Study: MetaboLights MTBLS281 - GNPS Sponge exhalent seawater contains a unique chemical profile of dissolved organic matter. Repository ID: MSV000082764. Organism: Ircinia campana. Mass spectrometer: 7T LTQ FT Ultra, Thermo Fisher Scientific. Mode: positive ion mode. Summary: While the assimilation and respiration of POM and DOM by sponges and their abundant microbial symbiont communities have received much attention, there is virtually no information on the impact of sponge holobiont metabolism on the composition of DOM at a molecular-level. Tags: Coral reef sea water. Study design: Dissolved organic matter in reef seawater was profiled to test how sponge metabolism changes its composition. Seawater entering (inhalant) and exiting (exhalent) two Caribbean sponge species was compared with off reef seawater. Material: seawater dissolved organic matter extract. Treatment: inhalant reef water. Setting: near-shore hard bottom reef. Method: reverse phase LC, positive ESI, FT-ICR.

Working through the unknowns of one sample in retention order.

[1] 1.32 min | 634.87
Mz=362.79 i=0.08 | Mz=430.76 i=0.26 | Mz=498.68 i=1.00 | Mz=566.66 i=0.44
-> Reads as inorganic or metal-containing ion.

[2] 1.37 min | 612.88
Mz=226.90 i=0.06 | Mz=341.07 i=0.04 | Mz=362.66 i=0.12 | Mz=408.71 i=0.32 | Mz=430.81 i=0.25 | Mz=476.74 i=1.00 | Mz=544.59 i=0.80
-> Reads as inorganic or metal-containing ion.

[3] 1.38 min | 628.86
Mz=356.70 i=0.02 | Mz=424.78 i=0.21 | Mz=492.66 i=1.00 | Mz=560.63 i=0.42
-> Reads as inorganic or metal-containing ion.

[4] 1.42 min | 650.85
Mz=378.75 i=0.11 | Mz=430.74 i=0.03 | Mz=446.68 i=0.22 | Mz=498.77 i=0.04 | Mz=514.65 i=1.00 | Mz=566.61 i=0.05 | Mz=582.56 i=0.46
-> Reads as inorganic or metal-containing ion.

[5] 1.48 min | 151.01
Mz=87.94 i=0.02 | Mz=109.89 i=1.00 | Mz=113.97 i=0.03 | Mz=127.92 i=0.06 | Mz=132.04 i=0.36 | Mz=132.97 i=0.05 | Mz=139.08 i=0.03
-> Reads as inorganic or metal-containing ion.

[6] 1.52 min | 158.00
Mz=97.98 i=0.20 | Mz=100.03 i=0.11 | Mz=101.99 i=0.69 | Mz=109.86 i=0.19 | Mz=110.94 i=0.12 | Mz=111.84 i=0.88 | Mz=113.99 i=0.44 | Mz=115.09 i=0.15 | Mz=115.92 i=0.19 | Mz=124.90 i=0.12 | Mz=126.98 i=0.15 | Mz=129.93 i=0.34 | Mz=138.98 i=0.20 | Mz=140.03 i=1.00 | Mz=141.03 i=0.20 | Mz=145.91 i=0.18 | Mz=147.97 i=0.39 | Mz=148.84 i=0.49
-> Reads as inorganic or metal-containing ion.

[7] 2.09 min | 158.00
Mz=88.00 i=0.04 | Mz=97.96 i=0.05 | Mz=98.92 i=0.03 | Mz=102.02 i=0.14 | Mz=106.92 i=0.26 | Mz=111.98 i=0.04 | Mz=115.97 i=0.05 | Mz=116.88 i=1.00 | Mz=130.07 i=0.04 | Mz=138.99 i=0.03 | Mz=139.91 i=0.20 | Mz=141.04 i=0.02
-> Reads as inorganic or metal-containing ion.

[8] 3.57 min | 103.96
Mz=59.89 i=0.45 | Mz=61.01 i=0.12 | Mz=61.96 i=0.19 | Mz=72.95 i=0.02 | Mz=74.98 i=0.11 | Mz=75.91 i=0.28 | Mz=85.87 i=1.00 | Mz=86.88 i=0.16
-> Reads as inorganic or metal-containing ion.

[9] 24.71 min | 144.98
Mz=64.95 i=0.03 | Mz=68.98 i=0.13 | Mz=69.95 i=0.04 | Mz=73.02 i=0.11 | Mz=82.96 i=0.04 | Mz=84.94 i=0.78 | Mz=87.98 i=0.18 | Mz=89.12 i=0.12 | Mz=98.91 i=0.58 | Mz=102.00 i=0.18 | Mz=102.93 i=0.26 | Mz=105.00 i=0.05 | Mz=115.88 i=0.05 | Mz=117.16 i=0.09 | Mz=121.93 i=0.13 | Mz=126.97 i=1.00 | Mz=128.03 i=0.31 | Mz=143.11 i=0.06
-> Reads as inorganic or metal-containing ion.
